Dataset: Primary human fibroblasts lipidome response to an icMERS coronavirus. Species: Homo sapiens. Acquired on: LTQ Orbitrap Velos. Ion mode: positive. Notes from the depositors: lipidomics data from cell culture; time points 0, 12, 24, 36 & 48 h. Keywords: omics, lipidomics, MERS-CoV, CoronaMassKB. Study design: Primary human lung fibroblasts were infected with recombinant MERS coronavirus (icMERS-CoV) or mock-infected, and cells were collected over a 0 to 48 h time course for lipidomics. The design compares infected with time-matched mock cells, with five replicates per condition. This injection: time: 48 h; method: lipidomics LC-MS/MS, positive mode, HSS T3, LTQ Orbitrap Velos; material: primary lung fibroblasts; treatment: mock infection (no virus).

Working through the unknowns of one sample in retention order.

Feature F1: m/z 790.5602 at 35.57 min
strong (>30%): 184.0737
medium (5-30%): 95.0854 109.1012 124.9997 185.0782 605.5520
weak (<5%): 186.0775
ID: Ion C42H81NO10P+, likely [M+H]+ of C42H80NO10P; structure open. Estimated probability 0.90.

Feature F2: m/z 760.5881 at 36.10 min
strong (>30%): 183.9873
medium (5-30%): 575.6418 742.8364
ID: Ion formula probably C42H83NO8P+.

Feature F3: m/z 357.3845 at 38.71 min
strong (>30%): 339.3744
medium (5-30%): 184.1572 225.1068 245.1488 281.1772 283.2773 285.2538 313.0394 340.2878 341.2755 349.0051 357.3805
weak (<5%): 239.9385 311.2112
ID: Mass differences fit H2O to 339.3744. Formula candidates: C22H49N2O+, score 0.59. Top candidate: [M+H]+ of C22H48N2O.

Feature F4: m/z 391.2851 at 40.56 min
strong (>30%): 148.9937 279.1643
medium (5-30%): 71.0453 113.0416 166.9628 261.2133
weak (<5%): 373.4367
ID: Ion formula probably C24H39O4+. Some main peaks are unassigned, so the spectrum may be mixed.

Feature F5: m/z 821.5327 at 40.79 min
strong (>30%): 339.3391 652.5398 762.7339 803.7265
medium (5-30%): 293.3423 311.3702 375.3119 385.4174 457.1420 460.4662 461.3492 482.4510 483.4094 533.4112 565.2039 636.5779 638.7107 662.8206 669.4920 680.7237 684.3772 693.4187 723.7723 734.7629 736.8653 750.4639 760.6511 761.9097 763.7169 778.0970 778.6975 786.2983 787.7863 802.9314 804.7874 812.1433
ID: Ion formula probably C46H78O10P+. This ion alone may not settle the call. Some main peaks are unassigned, so the spectrum may be mixed.

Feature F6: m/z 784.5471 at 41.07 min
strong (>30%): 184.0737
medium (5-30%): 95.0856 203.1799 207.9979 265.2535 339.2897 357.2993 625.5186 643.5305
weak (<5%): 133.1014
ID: Ion formula probably C43H79NO9P+. Class: Glycerophospholipids. Estimated probability 0.87.

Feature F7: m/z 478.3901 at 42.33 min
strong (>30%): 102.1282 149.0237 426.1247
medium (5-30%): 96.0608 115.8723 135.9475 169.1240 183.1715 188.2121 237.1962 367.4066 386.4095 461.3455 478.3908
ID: Ion formula probably C29H52NO4+.

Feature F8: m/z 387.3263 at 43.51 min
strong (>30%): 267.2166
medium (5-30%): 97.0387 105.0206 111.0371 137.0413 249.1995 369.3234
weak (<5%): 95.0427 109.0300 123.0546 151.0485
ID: Ion formula C26H43O2+; adduct and structure open. This scan alone may not settle the call. Some main peaks are unassigned, so the spectrum may be mixed.

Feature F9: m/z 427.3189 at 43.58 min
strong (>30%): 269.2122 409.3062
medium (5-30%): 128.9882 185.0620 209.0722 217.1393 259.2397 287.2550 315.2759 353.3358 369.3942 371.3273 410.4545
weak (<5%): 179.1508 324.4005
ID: Formula candidates: C23H43N2O5+, score 0.35.

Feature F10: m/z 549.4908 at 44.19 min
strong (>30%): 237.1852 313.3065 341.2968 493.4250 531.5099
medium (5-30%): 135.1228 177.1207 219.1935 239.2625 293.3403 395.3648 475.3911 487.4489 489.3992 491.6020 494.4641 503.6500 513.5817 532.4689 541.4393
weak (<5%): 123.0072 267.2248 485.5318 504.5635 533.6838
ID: Ion formula probably C35H65O4+. This scan alone may not settle the call. Some main peaks are unassigned, so the spectrum may be mixed.

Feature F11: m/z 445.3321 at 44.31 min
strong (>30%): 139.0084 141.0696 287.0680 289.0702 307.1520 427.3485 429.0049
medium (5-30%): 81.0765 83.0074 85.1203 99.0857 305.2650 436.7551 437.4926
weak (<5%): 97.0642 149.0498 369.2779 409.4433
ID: Ion formula probably C28H45O4+. Some main peaks are unassigned, so the spectrum may be mixed.

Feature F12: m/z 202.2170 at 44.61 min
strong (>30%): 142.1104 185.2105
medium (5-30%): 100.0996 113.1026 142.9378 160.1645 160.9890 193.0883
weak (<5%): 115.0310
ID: Ion formula probably C12H28NO+. Some main peaks are unassigned, so the spectrum may be mixed.

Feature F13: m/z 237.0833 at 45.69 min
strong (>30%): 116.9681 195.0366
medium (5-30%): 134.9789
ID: Reads as calcium adduct ion (CaC8H21O3S+). Estimated probability 0.93.

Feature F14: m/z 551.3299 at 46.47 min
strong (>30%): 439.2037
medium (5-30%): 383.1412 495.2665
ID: Mass differences fit C4H8 to 495.2665. Tentatively bis(2,4-ditert-butylphenyl) phenyl phosphate, CC(C)(C)c1ccc(OP(=O)(Oc2ccccc2)Oc2ccc(C(C)(C)C)cc2C(C)(C)C)c(C(C)(C)C)c1 or a related isomer (C34H47O4P, [M+H]+). Estimated probability 0.52.
Possible structures for C34H47O4P [M+H]+ (probability): bis(2,4-ditert-butylphenyl) phenyl phosphate, CC(C)(C)c1ccc(OP(=O)(Oc2ccccc2)Oc2ccc(C(C)(C)C)cc2C(C)(C)C)c(C(C)(C)C)c1, p=33%; none of these, p=67%

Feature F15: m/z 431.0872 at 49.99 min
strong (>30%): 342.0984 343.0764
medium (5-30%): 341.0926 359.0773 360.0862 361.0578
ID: Formula candidates: C15H19N4O9S+, score 0.67. Top candidate: [M+H]+ of C15H18N4O9S.

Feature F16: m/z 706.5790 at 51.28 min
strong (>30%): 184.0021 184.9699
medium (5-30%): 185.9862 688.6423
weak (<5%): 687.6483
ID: Ion formula C39H81NO7P+; adduct and structure open. This scan alone may not settle the call.
